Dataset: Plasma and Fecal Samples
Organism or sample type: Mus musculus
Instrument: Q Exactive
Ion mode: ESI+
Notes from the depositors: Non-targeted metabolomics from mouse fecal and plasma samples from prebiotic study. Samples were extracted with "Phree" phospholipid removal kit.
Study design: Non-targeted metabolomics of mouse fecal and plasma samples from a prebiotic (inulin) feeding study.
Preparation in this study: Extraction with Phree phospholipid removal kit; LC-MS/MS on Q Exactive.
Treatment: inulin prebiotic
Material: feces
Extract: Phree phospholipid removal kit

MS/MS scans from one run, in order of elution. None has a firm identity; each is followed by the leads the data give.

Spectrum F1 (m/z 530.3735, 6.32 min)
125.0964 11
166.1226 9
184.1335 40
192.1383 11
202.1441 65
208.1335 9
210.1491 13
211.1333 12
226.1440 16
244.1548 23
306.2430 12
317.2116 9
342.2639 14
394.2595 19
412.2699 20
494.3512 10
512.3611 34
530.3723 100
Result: Fragments with one fitting formula: 125.0964 C8H13O+.

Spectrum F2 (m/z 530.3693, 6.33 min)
97.1019 7 C7H13+
125.0964 9 C8H13O+
184.1334 29 C10H18NO2+
192.1385 11 C12H18NO+
202.1440 48 C10H20NO3+
208.1332 14 C12H18NO2+
210.1490 14 C12H20NO2+
211.1330 10 C12H19O3+
226.1439 22 C12H20NO3+
244.1544 38 C12H22NO4+
306.2422 11 C19H32NO2+
342.2643 14 C19H36NO4+
344.2455 10 C18H34NO5+
394.2590 13
412.2706 13 C22H38NO6+
494.3517 9
512.3610 38 C28H50NO7+ (loss of H2O)
530.3727 100 C28H52NO8+ (precursor)
Result: Best ion formula, uncertain: C28H52NO8+. A better scan would help confirm this. Confidence 0.83.

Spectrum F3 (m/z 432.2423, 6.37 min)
100.0221 26 C4H6NS+
100.0762 6 C5H10NO+
109.1016 3
118.0324 4
118.0866 4
146.0272 100 C5H8NO2S+
228.1053 4
276.1265 7 C12H22NO4S+
293.2112 8 C18H29O3+
300.1264 8 C14H22NO4S+
414.2307 9 C21H36NO5S+ (loss of H2O)
432.2389 16 C21H38NO6S+ (precursor)
Result: Ion C21H38NO6S+, likely [M+H]+ of C21H37NO6S; structure open. A better scan would help confirm this. Confidence 0.81.
Candidates for C21H37NO6S [M+H]+, with the chance of each: CCCCCC(O)C(C=CC(=O)CCCCCCCC(=O)O)SCC(N)C(=O)O (in silico): 0.10; CCCCCC1OC1C(CC(=O)CCCCCCCC(=O)O)SCC(N)C(=O)O (in silico): 0.06; not listed: 0.84

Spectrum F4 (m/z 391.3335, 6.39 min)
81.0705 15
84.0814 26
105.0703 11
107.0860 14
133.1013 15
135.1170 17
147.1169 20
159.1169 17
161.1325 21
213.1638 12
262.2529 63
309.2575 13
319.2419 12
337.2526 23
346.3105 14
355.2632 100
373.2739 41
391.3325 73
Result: Fragments with one fitting formula: 161.1325 C12H17+, 159.1169 C12H15+, 147.1169 C11H15+, 135.1170 C10H15+, 133.1013 C10H13+, 107.0860 C8H11+, 105.0703 C8H9+, 84.0814 C5H10N+, 81.0705 C6H9+. Often a marker: 84.0814 (lysine or pipecolate immonium); isomers are possible.

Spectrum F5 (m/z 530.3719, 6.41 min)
97.1017 5 C7H13+
125.0965 5 C8H13O+
138.1279 26 C9H16N+
145.0649 8 C10H9O+
152.1435 4 C10H18N+
208.1332 11 C12H18NO2+
210.1488 5 C12H20NO2+
226.1439 17 C12H20NO3+
244.1545 28 C12H22NO4+
274.1439 5 C16H20NO3+
306.2426 15 C19H32NO2+
324.2531 6 C19H34NO3+
342.2641 24 C19H36NO4+
387.2281 5
416.2642 5 C21H38NO7+
494.3498 5 C28H48NO6+ (loss of 2 H2O)
512.3599 28 C28H50NO7+ (loss of H2O)
530.3708 100 C28H52NO8+ (precursor)
Result: Best ion formula, uncertain: C28H52NO8+. Confidence 0.87.

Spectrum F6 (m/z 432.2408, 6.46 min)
100.0221 22 C4H6NS+
118.0324 3
146.0272 100 C5H8NO2S+
201.0945 3
228.1053 9 C11H18NO2S+
293.2113 6 C18H29O3+
414.2308 5 C21H36NO5S+ (loss of H2O)
432.2402 17 C21H38NO6S+ (precursor)
Result: Ion C21H38NO6S+, likely [M+H]+ of C21H37NO6S; structure open. A better scan would help confirm this. Confidence 0.84.
Candidates for C21H37NO6S [M+H]+, with the chance of each: CCCCCC(O)C(C=CC(=O)CCCCCCCC(=O)O)SCC(N)C(=O)O (in silico): 0.10; CCCCCC1OC1C(CC(=O)CCCCCCCC(=O)O)SCC(N)C(=O)O (in silico): 0.06; not listed: 0.84

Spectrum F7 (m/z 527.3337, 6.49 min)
81.0342 18 C5H5O+
81.0706 9 C6H9+
96.0450 6 C5H6NO+
144.0658 11 C6H10NO3+
146.0812 10 C6H12NO3+
148.0759 38 C9H10NO+
151.0760 7 C9H11O2+
165.1027 14 C9H13N2O+
166.0865 18 C9H12NO2+
215.0166 13
330.2424 6 C21H32NO2+
331.0815 9
335.2197 17 C15H31N2O6+
437.2805 7 C27H37N2O3+ (loss of H10O5)
455.2907 55 C27H39N2O4+ (loss of H8O4)
473.3014 100 C27H41N2O5+ (loss of 3 H2O)
509.3199 19
527.3346 73 C27H47N2O8+ (precursor)
Result: Best ion formula, uncertain: C27H47N2O8+. Confidence 0.69.

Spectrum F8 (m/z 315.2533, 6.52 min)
81.0706 60 C6H9+
85.1018 30 C6H13+
93.0704 13 C7H9+
95.0861 56 C7H11+
109.1016 26 C8H13+
113.0965 46 C7H13O+
121.1015 14 C9H13+
123.1171 21 C9H15+
133.1014 22 C10H13+
135.1170 14 C10H15+
137.1326 14 C10H17+
149.1326 31 C11H17+
159.1170 13 C12H15+
195.1381 18
209.1327 21
251.1796 20
261.2214 18 C18H29O+ (loss of 3 H2O)
279.2320 100 C18H31O2+ (loss of 2 H2O)
Result: Ion C18H35O4+, likely [M+H]+ of C18H34O4; structure open. Class: Fatty Acyls. Confidence 0.90.

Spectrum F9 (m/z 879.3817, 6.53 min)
115.0870 5 C5H11N2O+
145.0285 14 C9H5O2+
177.0548 100 C10H9O3+
248.1283 5 C14H18NO3+
265.1548 23 C14H21N2O3+
291.1340 16 C15H19N2O4+
293.0808 5 C18H13O4+
307.0966 10 C19H15O4+
323.0916 4 C19H15O5+
325.1072 21 C19H17O5+
351.0865 28 C20H15O6+
413.2077 4 C23H29N2O5+
439.1868 13 C24H27N2O6+
589.2547 5
615.2347 4 C34H35N2O9+
703.3345 13 C38H47N4O9+
Result: Ion C48H55N4O12+, likely [M+H]+ of C48H54N4O12; structure open. Confidence 0.88.

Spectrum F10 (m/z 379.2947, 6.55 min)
81.0706 7 C6H9+
93.0705 4 C7H9+
95.0861 9 C7H11+
97.0653 2 C6H9O+
107.0861 2 C8H11+
109.1017 6 C8H13+
113.0602 3 C6H9O2+
119.0859 3 C9H11+
121.1015 3 C9H13+
133.1015 3 C10H13+
147.1171 2 C11H15+
227.1798 3
245.1906 4 C17H25O+
255.1745 3
344.2589 14 C22H34NO2+ (loss of H2O + NH3)
361.2851 19 C22H37N2O2+ (loss of H2O)
362.2694 16 C22H36NO3+ (loss of NH3)
379.2956 100 C22H39N2O3+ (precursor)
Result: Ion formula C22H39N2O3+; adduct and structure open. A better scan would help confirm this. Confidence 0.91.

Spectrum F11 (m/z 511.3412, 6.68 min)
81.0343 4
81.0706 6 C6H9+
87.0447 4
150.0916 38 C9H12NO+
151.0754 3
245.1902 3
344.2586 10 C22H34NO2+
439.2959 50 C27H39N2O3+ (loss of H8O4)
457.3065 100 C27H41N2O4+ (loss of 3 H2O)
475.3183 4
493.3268 12 C27H45N2O6+ (loss of H2O)
511.3369 23 C27H47N2O7+ (precursor)
Result: Ion C27H47N2O7+, likely [M+H]+ of C27H46N2O7; structure open. Confidence 0.78.

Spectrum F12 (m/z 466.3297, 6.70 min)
81.0706 3 C6H9+
83.0610 3 C4H7N2+
93.0705 3 C7H9+
95.0609 5 C5H7N2+
95.0861 3 C7H11+
110.0718 38 C5H8N3+
112.0873 4 C5H10N3+
118.0868 3 C5H12NO2+
156.0770 18 C6H10N3O2+
294.1308 4
395.2947 3
413.3054 3
420.2369 3
420.3223 18 C24H42N3O3+ (loss of CH2O2)
422.3389 3 C24H44N3O3+ (loss of CO2)
438.2472 3
448.3167 4 C25H42N3O4+ (loss of H2O)
466.3266 100 C25H44N3O5+ (precursor)
Result: Best ion formula, uncertain: C25H44N3O5+. Confidence 0.53.
Candidates for C25H43N3O5 [M+H]+, with the chance of each: O=C(O)CCCCCCCCCCCCCCCCCC(=O)NC(Cc1cnc[nH]1)C(=O)O (in silico): 0.10; not listed: 0.90

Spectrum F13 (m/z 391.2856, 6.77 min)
81.0706 11 C6H9+
84.0814 10
105.0704 11 C8H9+
133.1015 12 C10H13+
135.1171 10 C10H15+
145.1014 11 C11H13+
147.1170 14 C11H15+
149.0236 13 C8H5O3+
159.1171 28 C12H15+
161.1327 14 C12H17+
173.1324 10 C13H17+
213.1642 10 C16H21+
262.2531 31
319.2420 10 C24H31+ (loss of H8O4)
337.2523 25 C24H33O+ (loss of 3 H2O)
346.3109 18
355.2632 100 C24H35O2+ (loss of 2 H2O)
373.2740 29 C24H37O3+ (loss of H2O)
Result: Ion C24H39O4+, likely [M+H]+ of C24H38O4; structure open. Confidence 0.79.
Candidates for C24H38O4 [M+H]+, with the chance of each: CC(CCC(=O)O)C1CCC2C3CC(=O)C4CC(O)CCC4(C)C3CCC12C: 0.09; 3beta,7beta-Dihydroxychol-5-en-24-oic Acid, CC(CCC(=O)O)C1CCC2C3C(O)C=C4CC(O)CCC4(C)C3CCC12C: 0.05; not listed: 0.86

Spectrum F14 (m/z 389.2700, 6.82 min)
107.0860 13 C8H11+
145.1013 16 C11H13+
157.1013 13 C12H13+
159.1170 14 C12H15+
197.1326 17 C15H17+
199.1483 18 C15H19+
209.1328 16 C16H17+
211.1484 13 C16H19+
213.1639 20 C16H21+
227.1432 17 C16H19O+
243.1394 14 C16H19O2+
307.2422 18 C23H31+ (loss of CH6O4)
317.2263 13 C24H29+ (loss of H8O4)
325.2527 22 C23H33O+ (loss of CH2O2 + H2O)
335.2371 35 C24H31O+ (loss of 3 H2O)
353.2477 100 C24H33O2+ (loss of 2 H2O)
371.2580 65 C24H35O3+ (loss of H2O)
389.2711 25 C24H37O4+ (precursor)
Result: Ion formula C24H37O4+; adduct and structure open. Class: Steroids and steroid derivatives. A better scan would help confirm this. Confidence 0.94.

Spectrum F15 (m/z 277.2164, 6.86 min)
79.0549 11 C6H7+
81.0706 15 C6H9+
83.0862 13 C6H11+
91.0548 6 C7H7+
93.0704 19 C7H9+
95.0861 19 C7H11+
97.1017 14 C7H13+
107.0860 14 C8H11+
109.1016 12 C8H13+
119.0858 8 C9H11+
121.1015 17 C9H13+
133.1013 9 C10H13+
135.1170 14 C10H15+
147.1169 7 C11H15+
149.1326 8 C11H17+
231.1771 7
259.1728 100
277.2151 35 C18H29O2+ (precursor)
Result: Ion formula C18H29O2+; adduct and structure open. Class: Fatty Acyls. Confidence 1.00.

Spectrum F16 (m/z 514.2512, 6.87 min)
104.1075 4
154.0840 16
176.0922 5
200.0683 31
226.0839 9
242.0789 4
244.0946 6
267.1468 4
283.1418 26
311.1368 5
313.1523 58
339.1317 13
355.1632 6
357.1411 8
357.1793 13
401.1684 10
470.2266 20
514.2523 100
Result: Fragments with one fitting formula: 104.1075 C5H14NO+.

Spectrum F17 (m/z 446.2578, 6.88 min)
81.0706 9 C6H9+
93.0705 4 C7H9+
100.1127 13 C6H14N+
118.0867 7 C5H12NO2+
136.0620 14
146.0273 9 C5H8NO2S+
158.0273 6 C6H8NO2S+
158.1000 8 C8H16NS+
187.0790 35 C9H15O2S+
204.1056 100 C9H18NO2S+
228.1055 10 C11H18NO2S+
242.1210 9 C12H20NO2S+
293.2116 7 C18H29O3+
328.1578 7 C16H26NO4S+
396.2206 7 C21H34NO4S+ (loss of CH6O2)
414.2311 18 C21H36NO5S+ (loss of CH4O)
428.2428 5
446.2571 10 C22H40NO6S+ (precursor)
Result: Ion C22H40NO6S+, likely [M+H]+ of C22H39NO6S; structure open. A better scan would help confirm this. Confidence 0.77.

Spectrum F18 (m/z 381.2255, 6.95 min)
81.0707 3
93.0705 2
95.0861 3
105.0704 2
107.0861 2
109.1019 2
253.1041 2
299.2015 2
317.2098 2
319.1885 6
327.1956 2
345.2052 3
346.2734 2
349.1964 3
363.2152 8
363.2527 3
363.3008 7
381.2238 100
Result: Mass differences fit H2O to 363.2152, 2 H2O to 345.2052, 3 H2O to 327.1956, CH2O2 + H2O to 317.2098. Fragments with one fitting formula: 109.1019 C8H13+, 107.0861 C8H11+, 105.0704 C8H9+, 95.0861 C7H11+, 93.0705 C7H9+, 81.0707 C6H9+.

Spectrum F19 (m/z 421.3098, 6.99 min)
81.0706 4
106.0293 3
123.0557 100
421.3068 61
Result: Ranked ion formulas (unconfirmed): C21H45N2O4S+ 0.14. Fragments with one fitting formula: 123.0557 C6H7N2O+.

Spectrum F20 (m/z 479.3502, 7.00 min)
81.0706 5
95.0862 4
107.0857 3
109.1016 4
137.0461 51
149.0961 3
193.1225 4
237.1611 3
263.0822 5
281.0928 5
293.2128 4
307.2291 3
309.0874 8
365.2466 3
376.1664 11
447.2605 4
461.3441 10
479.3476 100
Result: Fragments with one fitting formula: 137.0461 C5H5N4O+, 109.1016 C8H13+, 107.0857 C8H11+, 95.0862 C7H11+, 81.0706 C6H9+.

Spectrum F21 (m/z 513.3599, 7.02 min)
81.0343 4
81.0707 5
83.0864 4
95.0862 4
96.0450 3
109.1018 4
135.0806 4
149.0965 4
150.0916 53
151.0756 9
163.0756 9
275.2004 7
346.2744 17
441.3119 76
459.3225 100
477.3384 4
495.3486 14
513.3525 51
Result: Mass differences fit H2O to 495.3486. Fragments with one fitting formula: 150.0916 C9H12NO+.

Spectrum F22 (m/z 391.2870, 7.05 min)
81.0706 19 C6H9+
95.0862 16 C7H11+
105.0704 16 C8H9+
107.0860 14 C8H11+
121.1015 14 C9H13+
133.1014 17 C10H13+
135.1170 13 C10H15+
145.1013 15 C11H13+
147.1171 14 C11H15+
149.0235 30 C8H5O3+
159.1171 36 C12H15+
161.1327 15 C12H17+
173.1324 12 C13H17+
199.1486 12 C15H19+
337.2523 26 C24H33O+ (loss of 3 H2O)
355.2634 100 C24H35O2+ (loss of 2 H2O)
373.2746 47 C24H37O3+ (loss of H2O)
391.2895 20 C24H39O4+ (precursor)
Result: [M+H]+ of C24H38O4; probably 12-Ketolithocholic acid, CC(CCC(=O)O)C1CCC2C3CCC4CC(O)CCC4(C)C3CC(=O)C12C or a near isomer. Class: Steroids and steroid derivatives. Confidence 0.72.
Candidates for C24H38O4 [M+H]+, with the chance of each: 12-Ketolithocholic acid, CC(CCC(=O)O)C1CCC2C3CCC4CC(O)CCC4(C)C3CC(=O)C12C: 0.19; 3beta-Hydroxy-11-oxo-5beta-cholan-24-oic Acid, CC(CCC(=O)O)C1CCC2C3CCC4CC(O)CCC4(C)C3C(=O)CC12C: 0.12; 3alpha,7beta-Dihydroxy-5beta-chol-22-en-24-oic Acid, CC(C=CC(=O)O)C1CCC2C3C(O)CC4CC(O)CCC4(C)C3CCC12C: 0.06; 7beta-Hydroxy-12-oxo-5beta-cholan-24-oic Acid, CC(CCC(=O)O)C1CCC2C3C(O)CC4CCCCC4(C)C3CC(=O)C12C: 0.05; not listed: 0.58

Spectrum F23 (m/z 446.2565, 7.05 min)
81.0707 10 C6H9+
93.0704 8 C7H9+
95.0860 11 C7H11+
99.0809 10 C6H11O+
100.0222 10 C4H6NS+
109.1018 10 C8H13+
146.0273 36 C5H8NO2S+
236.1110 8 C13H18NOS+
242.1209 12 C12H20NO2S+
254.1209 8 C13H20NO2S+
276.1268 13 C12H22NO4S+
307.2271 29 C19H31O3+
314.1423 100 C15H24NO4S+
330.1736 21 C16H28NO4S+
405.1689 10
410.2388 9 C22H36NO4S+ (loss of 2 H2O)
428.2460 64 C22H38NO5S+ (loss of H2O)
446.2542 18 C22H40NO6S+ (precursor)
Result: Ion C22H40NO6S+, likely [M+H]+ of C22H39NO6S; structure open. Confidence 0.88.

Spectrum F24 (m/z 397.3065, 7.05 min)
81.0706 13 C6H9+
87.0923 31 C4H11N2+
88.0764 10 C4H10NO+
93.0705 9 C7H9+
95.0861 10 C7H11+
105.0703 7 C8H9+
107.0861 8 C8H11+
109.1017 9 C8H13+
133.1013 8 C10H13+
151.0757 7 C9H11O2+
163.0754 10 C10H11O2+
209.1151 32
332.2588 26 C21H34NO2+ (loss of CH7NO2)
361.2849 44 C22H37N2O2+ (loss of 2 H2O)
362.2691 8 C22H36NO3+ (loss of H2O + NH3)
379.2133 14
379.2957 63 C22H39N2O3+ (loss of H2O)
397.3051 100 C22H41N2O4+ (precursor)
Result: Best ion formula, uncertain: C22H41N2O4+. Confidence 0.89.

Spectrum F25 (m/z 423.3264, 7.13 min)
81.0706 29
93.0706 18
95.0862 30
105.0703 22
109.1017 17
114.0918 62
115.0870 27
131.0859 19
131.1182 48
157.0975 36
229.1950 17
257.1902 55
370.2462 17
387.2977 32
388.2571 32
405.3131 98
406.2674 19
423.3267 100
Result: Fragments with one fitting formula: 157.0975 C7H13N2O2+, 131.1182 C6H15N2O+, 131.0859 C10H11+, 115.0870 C5H11N2O+, 114.0918 C6H12NO+, 109.1017 C8H13+, 105.0703 C8H9+, 95.0862 C7H11+, 93.0706 C7H9+, 81.0706 C6H9+.
